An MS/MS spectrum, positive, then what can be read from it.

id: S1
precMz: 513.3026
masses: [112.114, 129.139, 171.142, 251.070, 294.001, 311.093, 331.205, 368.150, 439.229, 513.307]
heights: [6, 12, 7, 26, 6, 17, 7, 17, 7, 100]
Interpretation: Small ions: 129.139 C7H17N2+. tR 2.4 min.

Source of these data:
Organism or sample type: Homo sapiens
Mass spectrometer: impact
Study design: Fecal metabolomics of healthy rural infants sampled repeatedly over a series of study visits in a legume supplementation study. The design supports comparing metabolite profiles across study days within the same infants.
Sample: method: C18 reverse phase, ESI positive, Maxis Impact HD; clinical group: healthy; time: day 24; material: feces; extract: ethanol-water (9:1)
Title: Malawi Legume Study
Keywords: Stool, metabolomics
MassIVE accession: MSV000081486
